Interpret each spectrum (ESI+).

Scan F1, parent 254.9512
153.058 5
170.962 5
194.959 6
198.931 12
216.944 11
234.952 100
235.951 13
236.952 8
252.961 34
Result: Reads as inorganic or metal-containing ion. (p = 0.80). Observed at 2.7 min.

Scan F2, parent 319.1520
84.081 5 C5H10N+
110.074 5
113.069 5
132.042 9 C3H6N3O3+ (C11H13N3 lost)
150.054 12
151.062 11 C6H7N4O+ (C8H12N2O2 lost)
189.068 5 C10H9N2O2+ (C4H10N4O lost)
230.096 5
231.078 39 C12H11N2O3+ (C2H8N4 lost)
232.079 6
233.141 8 C12H17N4O+ (C2H2N2O2 lost)
257.099 5
259.120 36 C13H15N4O2+ (CH4N2O lost)
260.119 10
261.128 6
277.130 100 C13H17N4O3+ (CH2N2 lost)
278.137 19
284.119 15
302.124 44 C14H16N5O3+ (NH3 lost)
303.124 6 C13H15N6O3+ (CH4 lost)
319.156 17 C14H19N6O3+ (precursor)
Result: Tentative composition C14H19N6O3+. (p = 0.77). Observed at 2.9 min.

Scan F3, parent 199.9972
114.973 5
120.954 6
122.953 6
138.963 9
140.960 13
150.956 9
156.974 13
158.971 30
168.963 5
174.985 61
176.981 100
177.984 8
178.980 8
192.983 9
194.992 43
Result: Reads as inorganic or metal-containing ion. (p = 0.80). Observed at 2.9 min.

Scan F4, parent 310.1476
70.064 10 C4H8N+
84.081 7 C5H10N+
100.021 25 C4H6NS+
104.999 9 C3H5O2S+
110.072 10
132.046 5 C8H6NO+ (C8H18O2S lost)
146.028 100 C5H8NO2S+ (C11H16O lost)
148.024 5
193.094 6
270.920 9
310.147 61 C16H24NO3S+ (precursor)
Result: Tentative composition C16H24NO3S+. This scan alone may not settle the call. (p = 0.72). Observed at 3.0 min.
Ranked candidates for C16H23NO3S [M+H]+: 21% CCC(C)(C)c1ccc(OCC2NC(C(=O)O)CS2)cc1; 4% Cc1ccc(C(C)(C)C)c(OCC2NC(C(=O)O)CS2)c1; 75% something else

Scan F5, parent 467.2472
110.064 5
129.103 4 C6H13N2O+
130.088 5 C6H12NO2+
191.120 6 C11H15N2O+
296.154 3
318.218 9 C18H28N3O2+ (C4H7NO5 lost)
336.234 4
362.208 23 C19H28N3O4+ (C3H7NO3 lost)
363.214 4
368.895 4
379.275 4 C20H35N4O3+ (C2O4 lost)
380.226 7
381.251 4 C19H33N4O4+ (C3H2O3 lost)
423.262 8 C21H35N4O5+ (CO2 lost)
425.239 10 C20H33N4O6+ (C2H2O lost)
426.241 6
449.248 3
465.184 3
467.249 100 C22H35N4O7+ (precursor)
Result: Tentative composition C22H35N4O7+. (p = 0.58). Observed at 3.0 min.
Ranked candidates for C22H34N4O7 [M+H]+: 23% CC(=O)NC(CCCCN=c1ccn(CCCCC(NC(C)=O)C(=O)O)c(C)c1O)C(=O)O; 77% something else

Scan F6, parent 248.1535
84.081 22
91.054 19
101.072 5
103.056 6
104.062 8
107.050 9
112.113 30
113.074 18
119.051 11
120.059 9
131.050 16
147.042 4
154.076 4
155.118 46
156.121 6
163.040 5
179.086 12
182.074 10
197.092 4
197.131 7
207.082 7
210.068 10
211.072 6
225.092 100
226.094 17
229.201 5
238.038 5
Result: By mass alone: 112.113 C7H14N+, 84.081 C5H10N+. Possible markers: 84.081 (lysine or pipecolate immonium). Observed at 3.2 min.

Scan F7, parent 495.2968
84.081 2 C5H10N+
98.097 2 C6H12N+
100.076 5 C5H10NO+
112.112 8 C7H14N+
129.139 6 C7H17N2+
155.119 11 C8H15N2O+
171.153 3
213.093 2 C14H13O2+
225.093 9 C15H13O2+
226.096 2
229.203 3 C11H25N4O+
253.086 4 C16H13O3+
271.098 4
324.158 2 C20H22NO3+ (C8H17N3O lost)
350.176 5 C22H24NO3+ (C6H15N3O lost)
367.208 2
368.186 1 C22H26NO4+ (C6H13N3 lost)
369.183 2
421.213 11 C25H29N2O4+ (C3H10N2 lost)
422.215 4
438.238 2 C25H32N3O4+ (C3H7N lost)
452.253 10 C26H34N3O4+ (C2H5N lost)
453.259 2
466.270 30 C27H36N3O4+ (CH3N lost)
467.273 9
478.271 14 C28H36N3O4+ (NH3 lost)
479.277 4
495.297 100 C28H39N4O4+ (precursor)
Result: Likely formula C28H38N4O4 ([M+H]+, ion C28H39N4O4+). (p = 0.76). Observed at 3.3 min.
Ranked candidates for C28H38N4O4 [M+H]+: 17% O=C1CC2NCCCNCCCCN(CCCN1)C(=O)CCc1ccc(O)c(c1)Oc1ccc2cc1 (in silico); 83% something else

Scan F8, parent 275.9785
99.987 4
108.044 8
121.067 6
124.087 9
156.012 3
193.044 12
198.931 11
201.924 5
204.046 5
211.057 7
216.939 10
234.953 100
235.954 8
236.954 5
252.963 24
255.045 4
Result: Reads as inorganic or metal-containing ion. (p = 0.80). Observed at 3.4 min.

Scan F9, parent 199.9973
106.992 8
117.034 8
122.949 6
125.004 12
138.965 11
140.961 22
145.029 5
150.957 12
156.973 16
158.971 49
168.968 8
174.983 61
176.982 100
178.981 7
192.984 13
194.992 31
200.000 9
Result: Reads as inorganic or metal-containing ion. (p = 0.80). Observed at 3.5 min.

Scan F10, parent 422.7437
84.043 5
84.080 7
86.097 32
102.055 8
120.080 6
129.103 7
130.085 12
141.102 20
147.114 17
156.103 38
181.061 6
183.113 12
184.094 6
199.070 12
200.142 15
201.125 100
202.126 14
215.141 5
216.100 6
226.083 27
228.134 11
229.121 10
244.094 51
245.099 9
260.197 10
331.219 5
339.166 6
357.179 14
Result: By mass alone: 102.055 C4H8NO2+, 86.097 C5H12N+, 84.080 C5H10N+. Possible markers: 86.097 (leucine or isoleucine immonium). Observed at 3.6 min.

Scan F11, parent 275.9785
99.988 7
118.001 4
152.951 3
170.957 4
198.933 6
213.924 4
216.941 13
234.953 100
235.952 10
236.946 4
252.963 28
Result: Reads as inorganic or metal-containing ion. (p = 0.80). Observed at 3.9 min.

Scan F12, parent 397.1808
84.081 4
110.071 3
131.086 3
148.076 5 C9H10NO+
150.094 4
176.107 10 C11H14NO+
190.123 4 C12H16NO+
192.106 4
192.139 16 C12H18NO+
204.103 3
216.139 8 C14H18NO+ (C5H11NO4S lost)
234.150 100 C14H20NO2+ (C5H9NO3S lost)
235.152 14
373.089 6
391.093 4
Result: Tentative composition C19H29N2O5S+. (p = 0.81). Observed at 4.0 min.

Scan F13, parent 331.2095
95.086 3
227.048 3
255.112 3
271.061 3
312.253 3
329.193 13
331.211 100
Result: Tentative formulas, best first: C24H27O+ (44% of fragment height); C21H31OS+ (44% of fragment height). Observed at 4.1 min.

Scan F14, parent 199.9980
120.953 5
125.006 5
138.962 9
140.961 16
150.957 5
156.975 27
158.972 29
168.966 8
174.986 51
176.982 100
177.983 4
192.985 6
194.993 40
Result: Reads as inorganic or metal-containing ion. (p = 0.80). Observed at 4.2 min.

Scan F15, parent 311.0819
92.050 22 C6H6N+ (piece *c1ccc(N)cc1)
93.055 3
108.044 41 C6H6NO+
110.059 3
125.059 5
126.066 3
127.051 4
140.046 2
141.054 3
154.061 12 C6H8N3O2+ (piece *Nc1cc(OC)nc(OC)n1)
155.068 10
156.013 43 C6H6NO2S+ (piece *S(=O)(=O)c1ccc(N)cc1)
156.077 100 C6H10N3O2+ (piece *Nc1cc(OC)nc(OC)n1)
157.015 4
157.081 8
173.059 6
174.063 2
218.024 8 C6H8N3O4S+ (piece *S(=O)(=O)Nc1cc(OC)nc(OC)n1)
230.082 6
245.103 14 C12H13N4O2+ (H2O2S lost)
311.081 19 C12H15N4O4S+ (precursor)
Result: [M+H]+ of C12H14N4O4S, probably Sulfadimethoxine, COc1cc(NS(=O)(=O)c2ccc(N)cc2)nc(OC)n1. Class: Benzene and substituted derivatives. (p = 0.79). Observed at 4.2 min.
Ranked candidates for C12H14N4O4S [M+H]+: 79% Sulfadimethoxine, COc1cc(NS(=O)(=O)c2ccc(N)cc2)nc(OC)n1; 9% sulphamoprine, COc1cc(OC)nc(NS(=O)(=O)c2ccc(N)cc2)n1; 5% Sulfadoxine, COc1ncnc(NS(=O)(=O)c2ccc(N)cc2)c1OC; 7% something else

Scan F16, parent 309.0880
180.082 4
205.079 4
206.085 22
207.091 9
217.077 3
232.063 3
234.077 3
235.087 7 C15H11N2O+ (C2H2O3 lost)
263.082 100 C16H11N2O2+ (CH2O2 lost)
264.086 16
265.095 2
281.095 10 C16H13N2O3+ (CO lost)
282.097 2
309.089 7 C17H13N2O4+ (precursor)
Result: [M+H]+ of C17H12N2O4, probably Flazin, O=C(O)c1cc2c([nH]c3ccccc32)c(-c2ccc(CO)o2)n1. Class: Harmala alkaloids. (p = 0.81). Observed at 4.4 min.
Ranked candidates for C17H12N2O4 [M+H]+: 81% Flazin, O=C(O)c1cc2c([nH]c3ccccc32)c(-c2ccc(CO)o2)n1; 19% something else

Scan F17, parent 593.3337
343.167 100 C19H23N2O4+
344.172 55
345.177 11
466.234 6 C26H32N3O5+ (C7H13NO lost)
467.241 6 C28H35O6+ (C5H10N4 lost)
468.249 11 C26H34N3O5+ (C7H11NO lost)
469.257 8 C28H37O6+ (C5H8N4 lost)
470.261 2
591.319 17
593.335 16 C33H45N4O6+ (precursor)
Result: Likely formula C33H44N4O6 ([M+H]+, ion C33H45N4O6+). Class: Tetrapyrroles and derivatives. (p = 0.88). Observed at 4.4 min.
Ranked candidates for C33H44N4O6 [M+H]+: 12% CCC1=C(C)C(=O)NC1CC1=NC(=Cc2[nH]c(CC3NC(=O)C(CC)C3C)c(C)c2CCC(=O)O)C(CCC(=O)O)=C1C (in silico); 4% CCC=C(C)C(Cc1[nH]c(C=C2N=C(CC3NC(=O)C(C)=C3CC)C(C)=C2CCC(=O)O)c(CCC(=O)O)c1C)NC=O; 84% something else

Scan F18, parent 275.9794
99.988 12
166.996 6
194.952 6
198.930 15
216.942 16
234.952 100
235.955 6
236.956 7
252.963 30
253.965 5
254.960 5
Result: Reads as inorganic or metal-containing ion. (p = 0.80). Observed at 4.5 min.

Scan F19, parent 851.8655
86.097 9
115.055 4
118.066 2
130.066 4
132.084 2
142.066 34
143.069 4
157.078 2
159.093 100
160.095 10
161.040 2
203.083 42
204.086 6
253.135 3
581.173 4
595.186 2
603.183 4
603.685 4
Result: By mass alone: 142.066 C10H8N+, 86.097 C5H12N+. Observed at 4.5 min.

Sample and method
Sample origin: Mus musculus
MS platform: maXis
Preparation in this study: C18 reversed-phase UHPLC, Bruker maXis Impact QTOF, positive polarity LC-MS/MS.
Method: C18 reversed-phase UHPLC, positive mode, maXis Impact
Title: SEED - Role of type I and type II natural killer T (NKT) cells in NASH (Non-alcoholic steatohepatitis)
